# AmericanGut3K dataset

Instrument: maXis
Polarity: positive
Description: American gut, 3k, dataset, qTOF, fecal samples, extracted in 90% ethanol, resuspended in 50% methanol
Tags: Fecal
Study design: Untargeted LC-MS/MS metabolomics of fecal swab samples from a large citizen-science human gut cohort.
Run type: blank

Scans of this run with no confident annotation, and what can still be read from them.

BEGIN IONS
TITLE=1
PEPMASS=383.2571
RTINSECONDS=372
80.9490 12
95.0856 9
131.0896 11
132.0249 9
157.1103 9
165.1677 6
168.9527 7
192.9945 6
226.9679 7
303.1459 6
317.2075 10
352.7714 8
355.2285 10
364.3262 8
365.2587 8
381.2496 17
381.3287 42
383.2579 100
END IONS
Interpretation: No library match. Formula: undetermined. Low-mass fragments fit 95.0856 C7H11+.

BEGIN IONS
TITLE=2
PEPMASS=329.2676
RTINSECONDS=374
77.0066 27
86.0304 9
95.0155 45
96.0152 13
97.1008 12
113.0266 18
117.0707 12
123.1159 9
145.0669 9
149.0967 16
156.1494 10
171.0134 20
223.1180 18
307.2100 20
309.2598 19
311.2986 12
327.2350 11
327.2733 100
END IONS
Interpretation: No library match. Formula: undetermined. Losses from the precursor: HF to 309.2598. Low-mass fragments fit 123.1159 C9H15+, 117.0707 C9H9+, 97.1008 C7H13+.

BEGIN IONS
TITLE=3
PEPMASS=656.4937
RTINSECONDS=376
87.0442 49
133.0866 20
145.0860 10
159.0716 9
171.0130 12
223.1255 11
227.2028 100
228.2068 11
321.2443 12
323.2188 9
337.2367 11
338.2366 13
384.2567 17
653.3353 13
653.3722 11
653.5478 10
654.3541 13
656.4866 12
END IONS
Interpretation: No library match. Formula: undetermined. Low-mass fragments fit 145.0860 C7H13O3+, 133.0866 C6H13O3+, 87.0442 C4H7O2+.

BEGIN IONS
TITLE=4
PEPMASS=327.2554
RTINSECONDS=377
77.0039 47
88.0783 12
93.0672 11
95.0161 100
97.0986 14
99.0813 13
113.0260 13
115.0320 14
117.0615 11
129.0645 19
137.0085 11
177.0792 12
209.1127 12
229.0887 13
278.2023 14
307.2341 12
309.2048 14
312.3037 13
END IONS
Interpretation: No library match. Formula: undetermined.

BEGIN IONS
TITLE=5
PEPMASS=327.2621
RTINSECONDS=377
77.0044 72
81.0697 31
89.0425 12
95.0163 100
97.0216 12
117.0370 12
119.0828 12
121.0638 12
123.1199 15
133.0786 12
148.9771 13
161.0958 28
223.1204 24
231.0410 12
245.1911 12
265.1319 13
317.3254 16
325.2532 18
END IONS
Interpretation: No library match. Formula: undetermined. Low-mass fragments fit 81.0697 C6H9+.

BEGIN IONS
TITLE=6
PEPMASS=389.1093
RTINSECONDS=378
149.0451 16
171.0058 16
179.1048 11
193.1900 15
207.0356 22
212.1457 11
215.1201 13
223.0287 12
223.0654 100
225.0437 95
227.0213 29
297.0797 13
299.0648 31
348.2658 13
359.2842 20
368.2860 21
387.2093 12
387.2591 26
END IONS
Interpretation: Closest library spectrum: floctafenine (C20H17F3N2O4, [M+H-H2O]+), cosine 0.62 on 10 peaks; too weak to name it. Formula: undetermined.

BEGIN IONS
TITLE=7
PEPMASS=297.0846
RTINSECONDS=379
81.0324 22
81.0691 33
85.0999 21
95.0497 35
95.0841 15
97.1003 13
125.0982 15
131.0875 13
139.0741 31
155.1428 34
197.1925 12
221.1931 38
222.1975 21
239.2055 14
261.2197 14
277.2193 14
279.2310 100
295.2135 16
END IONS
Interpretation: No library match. Formula: undetermined. Low-mass fragments fit 95.0497 C6H7O+, 81.0691 C6H9+.

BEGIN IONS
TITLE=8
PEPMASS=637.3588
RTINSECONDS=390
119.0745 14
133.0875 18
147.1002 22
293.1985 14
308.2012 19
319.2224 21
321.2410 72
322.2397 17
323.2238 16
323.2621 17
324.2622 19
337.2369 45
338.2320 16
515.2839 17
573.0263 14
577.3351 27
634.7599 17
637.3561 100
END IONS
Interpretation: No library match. Formula: undetermined. Losses from the precursor: C2H4O2 to 577.3351.

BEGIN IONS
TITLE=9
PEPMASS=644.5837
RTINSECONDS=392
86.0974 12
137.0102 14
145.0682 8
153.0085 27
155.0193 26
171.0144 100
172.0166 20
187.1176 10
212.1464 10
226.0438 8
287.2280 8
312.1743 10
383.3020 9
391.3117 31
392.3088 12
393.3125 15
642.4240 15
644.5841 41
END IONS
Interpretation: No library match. Formula: undetermined.

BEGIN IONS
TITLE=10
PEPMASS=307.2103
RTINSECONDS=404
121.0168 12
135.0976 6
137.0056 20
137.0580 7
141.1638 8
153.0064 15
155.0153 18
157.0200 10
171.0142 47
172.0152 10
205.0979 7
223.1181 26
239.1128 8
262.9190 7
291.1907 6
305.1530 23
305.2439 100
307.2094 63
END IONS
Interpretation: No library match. Formula: undetermined. Low-mass fragments fit 141.1638 C10H21+.

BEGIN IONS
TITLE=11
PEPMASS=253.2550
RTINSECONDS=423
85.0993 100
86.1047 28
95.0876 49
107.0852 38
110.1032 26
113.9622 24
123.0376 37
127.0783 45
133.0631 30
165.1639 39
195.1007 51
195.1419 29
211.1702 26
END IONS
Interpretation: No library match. Formula: undetermined.

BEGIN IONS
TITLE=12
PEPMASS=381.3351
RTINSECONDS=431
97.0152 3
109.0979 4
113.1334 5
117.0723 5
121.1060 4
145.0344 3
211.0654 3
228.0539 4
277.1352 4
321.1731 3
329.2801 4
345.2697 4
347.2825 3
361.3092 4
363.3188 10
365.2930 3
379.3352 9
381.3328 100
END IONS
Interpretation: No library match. Formula: undetermined.

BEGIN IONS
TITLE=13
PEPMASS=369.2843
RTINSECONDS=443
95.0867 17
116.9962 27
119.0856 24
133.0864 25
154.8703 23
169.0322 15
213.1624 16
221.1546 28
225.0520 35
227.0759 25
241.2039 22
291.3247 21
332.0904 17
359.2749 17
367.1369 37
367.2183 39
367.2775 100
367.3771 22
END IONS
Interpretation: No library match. Formula: undetermined. Low-mass fragments fit 133.0864 C6H13O3+, 119.0856 C9H11+.

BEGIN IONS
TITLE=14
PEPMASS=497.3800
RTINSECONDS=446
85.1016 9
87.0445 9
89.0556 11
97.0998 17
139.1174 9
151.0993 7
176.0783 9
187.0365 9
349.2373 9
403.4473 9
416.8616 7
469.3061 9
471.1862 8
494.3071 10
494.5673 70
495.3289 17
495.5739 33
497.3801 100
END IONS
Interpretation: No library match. Formula: undetermined. Low-mass fragments fit 87.0445 C4H7O2+, 85.1016 C6H13+.

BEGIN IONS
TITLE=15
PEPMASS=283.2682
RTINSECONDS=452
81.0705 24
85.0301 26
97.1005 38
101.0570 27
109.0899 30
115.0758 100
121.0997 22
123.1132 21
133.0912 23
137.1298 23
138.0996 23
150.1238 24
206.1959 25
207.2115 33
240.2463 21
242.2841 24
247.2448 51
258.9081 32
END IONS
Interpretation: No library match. Formula: undetermined. Low-mass fragments fit 81.0705 C6H9+.

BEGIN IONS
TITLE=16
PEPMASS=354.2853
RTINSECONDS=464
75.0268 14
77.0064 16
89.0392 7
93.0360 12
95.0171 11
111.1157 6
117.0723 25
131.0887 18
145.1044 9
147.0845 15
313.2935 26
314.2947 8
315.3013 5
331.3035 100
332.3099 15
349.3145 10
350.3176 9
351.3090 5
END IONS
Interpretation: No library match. Formula: undetermined. Low-mass fragments fit 111.1157 C8H15+, 89.0392 C7H5+.

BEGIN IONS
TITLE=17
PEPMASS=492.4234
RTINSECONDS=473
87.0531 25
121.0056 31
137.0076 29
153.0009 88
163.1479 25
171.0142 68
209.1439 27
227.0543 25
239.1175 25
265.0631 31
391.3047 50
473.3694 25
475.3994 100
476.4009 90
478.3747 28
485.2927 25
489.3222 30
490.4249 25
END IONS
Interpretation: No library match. Formula: undetermined. Low-mass fragments fit 163.1479 C12H19+.

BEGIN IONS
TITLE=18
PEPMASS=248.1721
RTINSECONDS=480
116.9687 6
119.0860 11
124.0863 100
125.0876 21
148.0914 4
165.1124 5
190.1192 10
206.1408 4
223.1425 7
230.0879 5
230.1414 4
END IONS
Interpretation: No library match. Formula: undetermined. Low-mass fragments fit 124.0863 C6H10N3+.

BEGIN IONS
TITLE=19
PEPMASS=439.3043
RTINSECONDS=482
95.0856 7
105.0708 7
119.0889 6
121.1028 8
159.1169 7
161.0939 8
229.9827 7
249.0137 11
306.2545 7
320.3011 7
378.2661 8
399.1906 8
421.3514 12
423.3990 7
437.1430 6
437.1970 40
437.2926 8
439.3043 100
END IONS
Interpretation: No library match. Formula: undetermined. Low-mass fragments fit 159.1169 C12H15+, 95.0856 C7H11+.

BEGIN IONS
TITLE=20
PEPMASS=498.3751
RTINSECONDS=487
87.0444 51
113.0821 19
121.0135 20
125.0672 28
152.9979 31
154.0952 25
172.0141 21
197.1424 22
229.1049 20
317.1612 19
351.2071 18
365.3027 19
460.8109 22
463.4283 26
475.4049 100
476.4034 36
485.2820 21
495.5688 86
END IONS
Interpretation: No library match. Formula: undetermined. Low-mass fragments fit 87.0444 C4H7O2+.

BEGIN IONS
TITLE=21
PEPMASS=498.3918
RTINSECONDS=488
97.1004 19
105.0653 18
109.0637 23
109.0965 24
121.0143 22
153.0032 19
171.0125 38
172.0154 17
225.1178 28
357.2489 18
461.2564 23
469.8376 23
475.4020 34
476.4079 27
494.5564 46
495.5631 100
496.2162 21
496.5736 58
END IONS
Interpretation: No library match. Formula: undetermined. Low-mass fragments fit 105.0653 C3H9N2O2+, 97.1004 C7H13+.

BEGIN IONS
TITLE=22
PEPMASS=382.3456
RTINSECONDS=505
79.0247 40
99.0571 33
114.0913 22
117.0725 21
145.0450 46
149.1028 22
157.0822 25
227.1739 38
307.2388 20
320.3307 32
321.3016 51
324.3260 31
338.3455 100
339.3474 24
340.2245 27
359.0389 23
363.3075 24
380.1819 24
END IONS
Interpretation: Tentative composition C25H45NNa+. Another ion of the same compound would help confirm this.

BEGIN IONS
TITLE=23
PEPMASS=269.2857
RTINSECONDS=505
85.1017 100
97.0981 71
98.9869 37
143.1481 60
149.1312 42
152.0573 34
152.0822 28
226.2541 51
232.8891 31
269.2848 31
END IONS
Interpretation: Tentative composition C18H37O+. A better scan would help confirm this.

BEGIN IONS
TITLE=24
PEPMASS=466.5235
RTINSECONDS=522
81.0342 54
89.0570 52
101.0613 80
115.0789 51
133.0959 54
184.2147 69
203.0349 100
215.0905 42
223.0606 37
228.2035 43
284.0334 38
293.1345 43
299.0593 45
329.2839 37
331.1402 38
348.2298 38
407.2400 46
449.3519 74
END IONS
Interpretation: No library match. Formula: undetermined. Low-mass fragments fit 133.0959 C5H13N2O2+, 81.0342 C5H5O+.

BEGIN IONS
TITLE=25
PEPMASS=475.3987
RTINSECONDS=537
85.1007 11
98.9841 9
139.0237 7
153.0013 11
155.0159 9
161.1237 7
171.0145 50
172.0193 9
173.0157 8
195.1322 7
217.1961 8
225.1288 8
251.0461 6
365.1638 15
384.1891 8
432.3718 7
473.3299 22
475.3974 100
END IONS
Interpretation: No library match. Formula: undetermined. Low-mass fragments fit 85.1007 C6H13+.
